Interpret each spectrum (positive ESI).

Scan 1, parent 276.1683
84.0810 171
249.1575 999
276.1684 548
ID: Neutral losses: HCN to 249.1575. Fragments with one fitting formula: 84.0810 C5H10N+. Possible markers: 84.0810 (lysine or pipecolate immonium). No confident formula. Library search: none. RT = 3.2 min

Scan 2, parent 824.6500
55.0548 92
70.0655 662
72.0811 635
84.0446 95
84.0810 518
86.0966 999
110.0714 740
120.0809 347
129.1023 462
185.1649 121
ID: Fragments with one fitting formula: 129.1023 C6H13N2O+, 120.0809 C8H10N+, 110.0714 C5H8N3+, 86.0966 C5H12N+, 84.0810 C5H10N+, 84.0446 C4H6NO+, 72.0811 C4H10N+, 70.0655 C4H8N+, 55.0548 C4H7+. Possible markers: 120.0809 (phenylalanine immonium), 110.0714 (histidine immonium), 86.0966 (leucine or isoleucine immonium). No confident formula. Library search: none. RT = 4.4 min

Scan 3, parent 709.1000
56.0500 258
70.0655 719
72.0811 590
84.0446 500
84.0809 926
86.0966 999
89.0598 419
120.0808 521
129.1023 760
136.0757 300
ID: Fragments with one fitting formula: 136.0757 C8H10NO+, 129.1023 C6H13N2O+, 120.0808 C8H10N+, 89.0598 C4H9O2+, 86.0966 C5H12N+, 84.0809 C5H10N+, 84.0446 C4H6NO+, 72.0811 C4H10N+, 70.0655 C4H8N+, 56.0500 C3H6N+. Possible markers: 136.0757 (tyrosine immonium), 120.0808 (phenylalanine immonium), 89.0598 (polyethylene glycol unit). Candidate ion formulas, none certain: C28H25N2O20+ (93% of fragment height). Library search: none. RT = 3.8 min

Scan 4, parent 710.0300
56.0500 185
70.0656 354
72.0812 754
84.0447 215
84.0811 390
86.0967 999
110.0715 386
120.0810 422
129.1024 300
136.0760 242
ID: Fragments with one fitting formula: 136.0760 C8H10NO+, 129.1024 C6H13N2O+, 120.0810 C8H10N+, 110.0715 C5H8N3+, 86.0967 C5H12N+, 84.0811 C5H10N+, 84.0447 C4H6NO+, 72.0812 C4H10N+, 70.0656 C4H8N+, 56.0500 C3H6N+. Possible markers: 136.0760 (tyrosine immonium), 120.0810 (phenylalanine immonium), 110.0715 (histidine immonium). No confident formula. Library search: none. RT = 4.7 min

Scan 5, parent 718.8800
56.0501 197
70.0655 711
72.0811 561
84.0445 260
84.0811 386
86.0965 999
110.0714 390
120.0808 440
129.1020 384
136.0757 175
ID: Fragments with one fitting formula: 136.0757 C8H10NO+, 120.0808 C8H10N+, 110.0714 C5H8N3+, 86.0965 C5H12N+, 84.0811 C5H10N+, 84.0445 C4H6NO+, 72.0811 C4H10N+, 70.0655 C4H8N+, 56.0501 C3H6N+. Possible markers: 136.0757 (tyrosine immonium), 120.0808 (phenylalanine immonium), 110.0714 (histidine immonium). No confident formula. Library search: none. RT = 5.1 min

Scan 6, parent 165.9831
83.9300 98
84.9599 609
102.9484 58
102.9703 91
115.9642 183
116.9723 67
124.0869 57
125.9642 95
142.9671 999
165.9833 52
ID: Likely inorganic or metal-containing ion. Confidence 0.80. RT = 4.2 min

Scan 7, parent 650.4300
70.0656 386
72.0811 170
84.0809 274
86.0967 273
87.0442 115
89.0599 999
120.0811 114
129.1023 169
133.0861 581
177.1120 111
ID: Best ion formula, uncertain: C29H64NO14+. A better scan would help confirm this. Confidence 0.80. RT = 3.6 min.
Peak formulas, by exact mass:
- 87.0442 C4H7O2+
- 89.0599 C4H9O2+
- 133.0861 C6H13O3+
- 177.1120 C8H17O4+

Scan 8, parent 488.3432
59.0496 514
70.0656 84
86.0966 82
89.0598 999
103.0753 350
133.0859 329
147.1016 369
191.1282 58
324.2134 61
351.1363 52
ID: Best ion formula, uncertain: C22H50NO10+. Confidence 0.65. RT = 3.5 min.
Candidates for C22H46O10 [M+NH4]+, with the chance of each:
- CCCOCCOCCOCCOCCOCCOCCOCCOCCOCCOC 0.18
- COCCOCCOCCOCCOCCOCCOCCOCCOCCOC(C)C 0.04
- not listed 0.78
Peak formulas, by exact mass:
- 59.0496 C3H7O+
- 89.0598 C4H9O2+
- 103.0753 C5H11O2+
- 133.0859 C6H13O3+
- 147.1016 C7H15O3+
- 191.1282 C9H19O4+

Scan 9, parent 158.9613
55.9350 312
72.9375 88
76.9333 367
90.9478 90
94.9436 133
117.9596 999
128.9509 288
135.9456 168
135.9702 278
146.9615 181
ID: Likely inorganic or metal-containing ion. Confidence 0.80. RT = 4.9 min

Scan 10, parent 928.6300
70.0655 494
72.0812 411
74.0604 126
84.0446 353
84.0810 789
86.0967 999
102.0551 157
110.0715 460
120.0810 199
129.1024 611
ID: Fragments with one fitting formula: 129.1024 C6H13N2O+, 120.0810 C8H10N+, 110.0715 C5H8N3+, 102.0551 C4H8NO2+, 86.0967 C5H12N+, 84.0810 C5H10N+, 84.0446 C4H6NO+, 74.0604 C3H8NO+, 72.0812 C4H10N+, 70.0655 C4H8N+. Possible markers: 120.0810 (phenylalanine immonium), 110.0715 (histidine immonium), 86.0967 (leucine or isoleucine immonium). No confident formula. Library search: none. RT = 4.5 min

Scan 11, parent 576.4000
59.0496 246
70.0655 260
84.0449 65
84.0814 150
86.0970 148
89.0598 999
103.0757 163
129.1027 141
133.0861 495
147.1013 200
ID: Fragments with one fitting formula: 133.0861 C6H13O3+, 129.1027 C6H13N2O+, 103.0757 C5H11O2+, 89.0598 C4H9O2+, 86.0970 C5H12N+, 84.0814 C5H10N+, 84.0449 C4H6NO+, 70.0655 C4H8N+, 59.0496 C3H7O+. Possible markers: 133.0861 (polyethylene glycol unit), 89.0598 (polyethylene glycol unit), 84.0814 (lysine or pipecolate immonium). No confident formula. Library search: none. RT = 3.7 min

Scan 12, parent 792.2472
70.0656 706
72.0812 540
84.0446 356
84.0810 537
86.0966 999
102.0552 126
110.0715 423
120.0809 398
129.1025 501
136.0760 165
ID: Fragments with one fitting formula: 136.0760 C8H10NO+, 129.1025 C6H13N2O+, 120.0809 C8H10N+, 110.0715 C5H8N3+, 102.0552 C4H8NO2+, 86.0966 C5H12N+, 84.0810 C5H10N+, 84.0446 C4H6NO+, 72.0812 C4H10N+, 70.0656 C4H8N+. Possible markers: 136.0760 (tyrosine immonium), 120.0809 (phenylalanine immonium), 110.0715 (histidine immonium). No confident formula. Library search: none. RT = 4.5 min

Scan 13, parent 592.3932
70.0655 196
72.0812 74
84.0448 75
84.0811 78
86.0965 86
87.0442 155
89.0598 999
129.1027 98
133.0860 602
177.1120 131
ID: Likely formula C26H54O13 ([M+NH4]+, ion C26H58NO13+). Confidence 0.79. RT = 3.3 min.
Candidates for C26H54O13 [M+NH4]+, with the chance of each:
- CCOCCOCCOCCOCCOCCOCCOCCOCCOCCOCCOCCOCCO 0.16
- OCCOCCOCCOCCOCCOCCCCOCCOCCOCCOCCOCCOCCO 0.09
- not listed 0.75
Peak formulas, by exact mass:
- 87.0442 C4H7O2+
- 89.0598 C4H9O2+
- 133.0860 C6H13O3+
- 177.1120 C8H17O4+

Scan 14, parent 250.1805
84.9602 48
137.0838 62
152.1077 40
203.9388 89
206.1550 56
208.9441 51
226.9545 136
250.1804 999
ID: Likely inorganic or metal-containing ion. Confidence 0.80. RT = 3.2 min

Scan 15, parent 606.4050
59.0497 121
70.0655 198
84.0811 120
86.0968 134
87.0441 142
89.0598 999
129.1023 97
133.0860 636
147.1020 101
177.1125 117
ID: Best ion formula, uncertain: C27H60NO13+. Confidence 0.54. RT = 3.5 min.
Candidates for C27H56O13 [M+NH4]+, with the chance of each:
- CC(C)OCCOCCOCCOCCOCCOCCOCCOCCOCCOCCOCCOCCO 0.18
- not listed 0.82
Peak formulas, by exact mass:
- 59.0497 C3H7O+
- 87.0441 C4H7O2+
- 89.0598 C4H9O2+
- 133.0860 C6H13O3+
- 147.1020 C7H15O3+
- 177.1125 C8H17O4+

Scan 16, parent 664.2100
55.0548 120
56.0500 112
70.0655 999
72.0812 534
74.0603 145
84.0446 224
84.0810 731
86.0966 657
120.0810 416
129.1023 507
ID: Fragments with one fitting formula: 129.1023 C6H13N2O+, 120.0810 C8H10N+, 86.0966 C5H12N+, 84.0810 C5H10N+, 84.0446 C4H6NO+, 74.0603 C3H8NO+, 72.0812 C4H10N+, 70.0655 C4H8N+, 56.0500 C3H6N+, 55.0548 C4H7+. Possible markers: 120.0810 (phenylalanine immonium), 86.0966 (leucine or isoleucine immonium), 84.0810 (lysine or pipecolate immonium). No confident formula. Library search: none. RT = 4.0 min

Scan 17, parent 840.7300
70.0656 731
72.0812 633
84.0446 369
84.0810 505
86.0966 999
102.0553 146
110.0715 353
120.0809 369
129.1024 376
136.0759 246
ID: Fragments with one fitting formula: 136.0759 C8H10NO+, 129.1024 C6H13N2O+, 120.0809 C8H10N+, 110.0715 C5H8N3+, 102.0553 C4H8NO2+, 86.0966 C5H12N+, 84.0810 C5H10N+, 84.0446 C4H6NO+, 72.0812 C4H10N+, 70.0656 C4H8N+. Possible markers: 136.0759 (tyrosine immonium), 120.0809 (phenylalanine immonium), 110.0715 (histidine immonium). No confident formula. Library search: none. RT = 4.6 min

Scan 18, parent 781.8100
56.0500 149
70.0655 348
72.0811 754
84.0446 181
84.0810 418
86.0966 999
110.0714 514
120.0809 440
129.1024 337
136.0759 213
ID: Fragments with one fitting formula: 136.0759 C8H10NO+, 129.1024 C6H13N2O+, 120.0809 C8H10N+, 110.0714 C5H8N3+, 86.0966 C5H12N+, 84.0810 C5H10N+, 84.0446 C4H6NO+, 72.0811 C4H10N+, 70.0655 C4H8N+, 56.0500 C3H6N+. Possible markers: 136.0759 (tyrosine immonium), 120.0809 (phenylalanine immonium), 110.0714 (histidine immonium). No confident formula. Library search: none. RT = 4.6 min

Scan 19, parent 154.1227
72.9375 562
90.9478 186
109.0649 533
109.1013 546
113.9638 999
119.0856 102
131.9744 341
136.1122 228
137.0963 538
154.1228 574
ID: Composition C9H16NO+; not identified further. RT = 3.3 min

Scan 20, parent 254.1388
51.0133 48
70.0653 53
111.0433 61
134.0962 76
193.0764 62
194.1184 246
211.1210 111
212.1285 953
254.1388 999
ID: [M+H]+ of C13H19NO4; a weak lead is N-[1-(4-methoxy-6-oxopyran-2-yl)-2-methylbutyl]acetamide, CCC(C)C(NC(C)=O)c1cc(OC)cc(=O)o1 or something close to it. Confidence 0.60. RT = 3.5 min.
Candidates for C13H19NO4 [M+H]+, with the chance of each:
- N-[1-(4-methoxy-6-oxopyran-2-yl)-2-methylbutyl]acetamide, CCC(C)C(NC(C)=O)c1cc(OC)cc(=O)o1 0.50
- [4-(3-methoxypropoxy)-3-methyl-2-pyridinyl]methyl acetate, COCCCOc1ccnc(COC(C)=O)c1C 0.11
- not listed 0.39
Peak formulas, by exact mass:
- 70.0653 C4H8N+ (C9H12O4 lost)
- 111.0433 C6H7O2+ (C7H13NO2 lost)
- 134.0962 C9H12N+ (C4H8O4 lost)
- 194.1184 C11H16NO2+ (C2H4O2 lost)
- 211.1210 C11H17NO3+•
- 212.1285 C11H18NO3+ (C2H2O lost)
- 254.1388 C13H20NO4+ (precursor)

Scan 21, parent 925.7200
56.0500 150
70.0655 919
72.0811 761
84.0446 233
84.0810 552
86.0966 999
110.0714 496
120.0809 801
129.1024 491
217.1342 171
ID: Fragments with one fitting formula: 129.1024 C6H13N2O+, 120.0809 C8H10N+, 110.0714 C5H8N3+, 86.0966 C5H12N+, 84.0810 C5H10N+, 84.0446 C4H6NO+, 72.0811 C4H10N+, 70.0655 C4H8N+, 56.0500 C3H6N+. Possible markers: 120.0809 (phenylalanine immonium), 110.0714 (histidine immonium), 86.0966 (leucine or isoleucine immonium). No confident formula. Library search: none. RT = 4.5 min

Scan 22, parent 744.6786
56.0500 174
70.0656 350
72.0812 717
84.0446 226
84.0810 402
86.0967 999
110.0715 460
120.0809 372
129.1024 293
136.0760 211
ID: Fragments with one fitting formula: 136.0760 C8H10NO+, 129.1024 C6H13N2O+, 120.0809 C8H10N+, 110.0715 C5H8N3+, 86.0967 C5H12N+, 84.0810 C5H10N+, 84.0446 C4H6NO+, 72.0812 C4H10N+, 70.0656 C4H8N+, 56.0500 C3H6N+. Possible markers: 136.0760 (tyrosine immonium), 120.0809 (phenylalanine immonium), 110.0715 (histidine immonium). No confident formula. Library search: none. RT = 4.7 min

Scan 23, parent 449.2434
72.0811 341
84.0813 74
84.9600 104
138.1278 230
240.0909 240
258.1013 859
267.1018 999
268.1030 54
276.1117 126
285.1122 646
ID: Fragments with one fitting formula: 138.1278 C9H16N+, 84.0813 C5H10N+, 72.0811 C4H10N+. Candidate ion formulas, none certain: C19H37N4O6S+ (84% of fragment height). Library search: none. RT = 3.4 min

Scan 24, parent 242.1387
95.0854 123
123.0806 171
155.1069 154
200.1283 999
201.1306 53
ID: Best ion formula, uncertain: C12H20NO4+. Confidence 0.88. RT = 3.5 min.
Peak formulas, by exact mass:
- 95.0854 C7H11+ (C5H9NO4 lost)
- 123.0806 C8H11O+ (C4H9NO3 lost)
- 155.1069 C9H15O2+ (C3H5NO2 lost)
- 200.1283 C10H18NO3+ (C2H2O lost)

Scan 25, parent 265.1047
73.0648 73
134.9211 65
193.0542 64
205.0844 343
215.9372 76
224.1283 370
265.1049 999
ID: Best ion formula, uncertain: C12H18NaO5+. RT = 3.5 min

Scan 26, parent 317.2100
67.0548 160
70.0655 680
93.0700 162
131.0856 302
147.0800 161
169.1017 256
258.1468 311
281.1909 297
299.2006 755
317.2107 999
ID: Neutral losses: H2O to 299.2006. Fragments with one fitting formula: 169.1017 C13H13+, 131.0856 C10H11+, 93.0700 C7H9+, 70.0655 C4H8N+, 67.0548 C5H7+. Possible markers: 70.0655 (proline immonium). No confident formula. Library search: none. RT = 4.6 min

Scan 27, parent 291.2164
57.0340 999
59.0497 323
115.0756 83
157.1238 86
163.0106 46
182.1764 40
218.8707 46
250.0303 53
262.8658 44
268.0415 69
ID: Likely formula C15H30O5 ([M+H]+, ion C15H31O5+). Confidence 0.89. RT = 4.3 min.
Candidates, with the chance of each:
- C=CCOCC(C)OCC(C)OCC(C)OCC(C)O as [M+H]+ 0.34
- 2-[2-[2-(2-prop-2-enoxypropoxy)propoxy]propoxy]propan-1-ol, C=CCOC(C)COC(C)COC(C)COC(C)CO as [M+H]+ 0.12
- PPG (5), CC(O)COC(C)COC(C)COC(C)COC(C)CO as [M+H-H2O]+ 0.07
- not listed 0.47
Peak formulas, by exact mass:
- 57.0340 C3H5O+
- 59.0497 C3H7O+
- 115.0756 C6H11O2+ (C9H20O3 lost)

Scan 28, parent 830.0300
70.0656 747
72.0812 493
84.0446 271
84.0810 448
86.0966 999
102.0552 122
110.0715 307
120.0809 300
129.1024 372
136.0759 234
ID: Fragments with one fitting formula: 136.0759 C8H10NO+, 129.1024 C6H13N2O+, 120.0809 C8H10N+, 110.0715 C5H8N3+, 102.0552 C4H8NO2+, 86.0966 C5H12N+, 84.0810 C5H10N+, 84.0446 C4H6NO+, 72.0812 C4H10N+, 70.0656 C4H8N+. Possible markers: 136.0759 (tyrosine immonium), 120.0809 (phenylalanine immonium), 110.0715 (histidine immonium). No confident formula. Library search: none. RT = 4.4 min

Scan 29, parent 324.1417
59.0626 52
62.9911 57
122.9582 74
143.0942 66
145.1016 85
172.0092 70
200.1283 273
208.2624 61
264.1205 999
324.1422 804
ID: Best ion formula, uncertain: C14H23NNaO6+. Confidence 0.72. RT = 3.5 min.
Peak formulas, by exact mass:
- 145.1016 C11H13+ (C3H10NNaO6 lost)
- 200.1283 C10H18NO3+ (C4H5NaO3 lost)
- 264.1205 C12H19NNaO4+ (C2H4O2 lost)
- 324.1422 C14H23NNaO6+ (precursor)

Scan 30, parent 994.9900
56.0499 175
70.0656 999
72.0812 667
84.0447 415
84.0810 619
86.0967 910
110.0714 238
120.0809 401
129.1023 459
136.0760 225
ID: Fragments with one fitting formula: 136.0760 C8H10NO+, 129.1023 C6H13N2O+, 120.0809 C8H10N+, 110.0714 C5H8N3+, 86.0967 C5H12N+, 84.0810 C5H10N+, 84.0447 C4H6NO+, 72.0812 C4H10N+, 70.0656 C4H8N+, 56.0499 C3H6N+. Possible markers: 136.0760 (tyrosine immonium), 120.0809 (phenylalanine immonium), 110.0714 (histidine immonium). No confident formula. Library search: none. RT = 4.6 min

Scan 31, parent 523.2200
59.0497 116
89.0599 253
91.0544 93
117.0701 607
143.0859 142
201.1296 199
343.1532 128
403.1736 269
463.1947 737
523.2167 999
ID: Fragments with one fitting formula: 143.0859 C11H11+, 117.0701 C9H9+, 91.0544 C7H7+, 89.0599 C4H9O2+, 59.0497 C3H7O+. Possible markers: 89.0599 (polyethylene glycol unit). No confident formula. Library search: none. RT = 4.7 min

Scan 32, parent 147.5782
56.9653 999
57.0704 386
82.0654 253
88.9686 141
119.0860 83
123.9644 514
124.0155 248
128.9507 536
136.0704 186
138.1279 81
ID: No confident formula. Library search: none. RT = 3.3 min

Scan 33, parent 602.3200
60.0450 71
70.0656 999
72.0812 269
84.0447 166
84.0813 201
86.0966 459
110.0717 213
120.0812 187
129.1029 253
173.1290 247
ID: Fragments with one fitting formula: 173.1290 C8H17N2O2+, 129.1029 C6H13N2O+, 120.0812 C8H10N+, 110.0717 C5H8N3+, 86.0966 C5H12N+, 84.0813 C5H10N+, 84.0447 C4H6NO+, 72.0812 C4H10N+, 70.0656 C4H8N+, 60.0450 C2H6NO+. Possible markers: 120.0812 (phenylalanine immonium), 110.0717 (histidine immonium), 86.0966 (leucine or isoleucine immonium). No confident formula. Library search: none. RT = 3.4 min

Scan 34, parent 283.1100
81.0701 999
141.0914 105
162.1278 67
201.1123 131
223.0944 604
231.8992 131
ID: Fragments with one fitting formula: 162.1278 C11H16N+, 141.0914 C8H13O2+, 81.0701 C6H9+. No confident formula. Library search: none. RT = 4.1 min

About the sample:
Sample origin: Mus musculus
MS platform: Q Exactive
Preparation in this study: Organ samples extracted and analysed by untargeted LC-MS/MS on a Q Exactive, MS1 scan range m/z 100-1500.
Sex: female
Material: brain
Title: ABX 3D Mouse Plates 22-28
